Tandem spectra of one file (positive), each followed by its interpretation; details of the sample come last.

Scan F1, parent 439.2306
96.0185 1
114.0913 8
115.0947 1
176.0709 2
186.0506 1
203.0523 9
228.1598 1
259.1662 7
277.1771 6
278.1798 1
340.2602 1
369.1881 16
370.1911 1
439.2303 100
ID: Low-mass fragments fit 114.0913 C6H12NO+. Eluted at 165 s.

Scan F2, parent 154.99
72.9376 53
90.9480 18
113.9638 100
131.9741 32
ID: Likely inorganic or metal-containing ion. Eluted at 165 s.

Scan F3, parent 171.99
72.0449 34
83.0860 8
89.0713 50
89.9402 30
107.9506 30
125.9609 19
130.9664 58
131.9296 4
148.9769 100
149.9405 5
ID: Likely inorganic or metal-containing ion. Eluted at 165 s.

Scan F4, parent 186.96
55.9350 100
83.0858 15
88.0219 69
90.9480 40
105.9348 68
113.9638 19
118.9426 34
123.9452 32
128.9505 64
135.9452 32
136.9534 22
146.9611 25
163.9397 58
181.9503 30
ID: Likely inorganic or metal-containing ion. Eluted at 166 s.

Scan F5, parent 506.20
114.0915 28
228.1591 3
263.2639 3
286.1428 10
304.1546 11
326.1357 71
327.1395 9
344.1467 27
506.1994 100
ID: Low-mass fragments fit 114.0915 C6H12NO+. Eluted at 166 s.

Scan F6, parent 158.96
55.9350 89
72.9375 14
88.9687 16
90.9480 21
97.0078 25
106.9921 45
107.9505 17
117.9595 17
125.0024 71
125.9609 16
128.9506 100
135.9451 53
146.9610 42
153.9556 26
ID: Likely inorganic or metal-containing ion. Eluted at 167 s.

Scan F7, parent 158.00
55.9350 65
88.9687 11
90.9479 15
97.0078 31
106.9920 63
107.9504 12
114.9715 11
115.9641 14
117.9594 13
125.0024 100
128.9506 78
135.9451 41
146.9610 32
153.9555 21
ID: Likely inorganic or metal-containing ion. Eluted at 168 s.

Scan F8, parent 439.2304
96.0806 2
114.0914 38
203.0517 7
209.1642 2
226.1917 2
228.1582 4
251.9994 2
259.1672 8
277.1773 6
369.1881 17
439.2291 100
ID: Low-mass fragments fit 114.0914 C6H12NO+. Eluted at 168 s.

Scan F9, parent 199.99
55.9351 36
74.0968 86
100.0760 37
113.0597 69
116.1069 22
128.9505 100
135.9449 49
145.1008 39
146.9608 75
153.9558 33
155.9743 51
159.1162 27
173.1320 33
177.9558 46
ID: Probably not a sample metabolite as such: iron adduct ion, FeC4H13O3Cl+. Eluted at 168 s.

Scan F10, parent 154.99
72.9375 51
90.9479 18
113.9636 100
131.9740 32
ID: Likely inorganic or metal-containing ion. Eluted at 169 s.

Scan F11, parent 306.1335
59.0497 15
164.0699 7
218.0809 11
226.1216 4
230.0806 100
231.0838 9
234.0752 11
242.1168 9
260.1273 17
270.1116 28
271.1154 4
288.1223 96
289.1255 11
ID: Unknown. Eluted at 170 s.

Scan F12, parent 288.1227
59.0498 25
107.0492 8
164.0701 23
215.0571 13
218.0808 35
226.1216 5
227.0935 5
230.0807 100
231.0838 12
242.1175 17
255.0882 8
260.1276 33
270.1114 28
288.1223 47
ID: Low-mass fragments fit 107.0492 C7H7O+. Eluted at 170 s.

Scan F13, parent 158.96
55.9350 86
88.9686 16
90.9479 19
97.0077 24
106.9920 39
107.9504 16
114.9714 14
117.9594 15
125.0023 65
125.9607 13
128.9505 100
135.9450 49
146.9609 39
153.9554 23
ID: Likely inorganic or metal-containing ion. Eluted at 171 s.

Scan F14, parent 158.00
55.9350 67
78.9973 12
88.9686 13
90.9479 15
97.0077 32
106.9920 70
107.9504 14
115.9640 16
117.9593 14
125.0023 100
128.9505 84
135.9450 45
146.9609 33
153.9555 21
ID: Likely inorganic or metal-containing ion. Eluted at 171 s.

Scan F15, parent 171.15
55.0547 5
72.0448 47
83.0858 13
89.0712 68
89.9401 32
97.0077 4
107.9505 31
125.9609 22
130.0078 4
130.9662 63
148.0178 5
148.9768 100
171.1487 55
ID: Low-mass fragments fit 89.0712 C3H9N2O+, 83.0858 C6H11+, 72.0448 C3H6NO+. Eluted at 171 s.

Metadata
Source: Euphorbiaceae
Instrument: Q-Exactive Plus
Preparation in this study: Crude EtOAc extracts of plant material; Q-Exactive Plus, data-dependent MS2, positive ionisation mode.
Method: Q-Exactive Plus, ddMS2, positive mode
Extract: ethyl acetate
Setting: New Caledonia
Material: plant crude extract
Title: New Caledonian Euphorbiaceae part1
